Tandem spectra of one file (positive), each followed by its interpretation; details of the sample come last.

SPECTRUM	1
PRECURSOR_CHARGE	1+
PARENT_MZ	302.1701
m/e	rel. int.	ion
70.065	100	C4H8N+
74.060	5	C3H8NO+
86.096	4	C5H12N+
110.071	20	C5H8N3+
118.911	5
171.113	26	C8H15N2O2+
172.952	20
191.922	5
199.107	19	C9H15N2O3+
200.243	5
201.123	80	C9H17N2O3+
202.106	5	C9H16NO4+
247.202	5
302.170	11	precursor
$$$$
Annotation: Ion C13H24N3O5+, likely [M+H]+ of C13H23N3O5; structure open. Retention time: 0.5 min.

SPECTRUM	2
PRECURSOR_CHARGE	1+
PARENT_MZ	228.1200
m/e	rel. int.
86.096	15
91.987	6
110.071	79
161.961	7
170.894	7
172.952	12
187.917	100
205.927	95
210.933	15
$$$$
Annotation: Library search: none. No formula scored well. By mass alone: 110.071 C5H8N3+, 86.096 C5H12N+. Commonly read as 110.071 (histidine immonium), though other structures fit. Retention time: 0.5 min.

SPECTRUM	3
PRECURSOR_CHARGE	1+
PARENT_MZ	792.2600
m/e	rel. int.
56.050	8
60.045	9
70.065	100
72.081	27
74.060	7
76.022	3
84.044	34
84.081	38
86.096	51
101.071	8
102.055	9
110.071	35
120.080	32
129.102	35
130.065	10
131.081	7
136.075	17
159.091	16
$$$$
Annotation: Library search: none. No formula scored well. By mass alone: 159.091 C10H11N2+, 136.075 C8H10NO+, 131.081 C5H11N2O2+, 130.065 C9H8N+, 129.102 C6H13N2O+, 120.080 C8H10N+, 110.071 C5H8N3+, 102.055 C4H8NO2+, 101.071 C4H9N2O+, 86.096 C5H12N+, 84.081 C5H10N+, 84.044 C4H6NO+, 74.060 C3H8NO+, 72.081 C4H10N+, 70.065 C4H8N+, 60.045 C2H6NO+, 56.050 C3H6N+. Commonly read as 159.091 (tryptophan immonium), 136.075 (tyrosine immonium), 120.080 (phenylalanine immonium), though other structures fit. Retention time: 4.5 min.

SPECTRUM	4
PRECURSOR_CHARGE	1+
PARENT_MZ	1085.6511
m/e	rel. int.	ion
86.096	16	C5H12N+
104.107	100	C5H14NO+
105.110	1
146.982	15	C2H5NaO4P+
254.193	1
306.877	1
337.276	1
433.281	1
483.245	10
507.246	9
515.811	1
517.796	1
542.323	6
566.323	6
636.209	1
643.547	1
741.561	1
1033.478	1
$$$$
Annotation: Ion formula probably C54H100N2NaO14P2+. Retention time: 6.0 min.

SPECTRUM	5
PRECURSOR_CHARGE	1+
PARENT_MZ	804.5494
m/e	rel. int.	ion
84.001	7
86.096	51	C5H12N+
91.915	8
93.070	7	C7H9+
146.982	74	C2H5NaO4P+
184.073	100
190.182	7
217.903	7
310.985	7
577.757	10
621.478	16
741.799	9
760.183	10
$$$$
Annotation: Ion formula probably C44H80NNaO8P+. Class: Glycerophospholipids. Retention time: 8.2 min.

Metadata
Species: Mus musculus
Acquired on: Q Exactive
Run details: sex: female; method: C18 reverse phase, positive ESI, Q Exactive; material: adrenal gland; extract: methanol-water (1:1)
Data set: ABX 3D Mouse Plates 17-21
Keywords: Antibiotics, mouse models
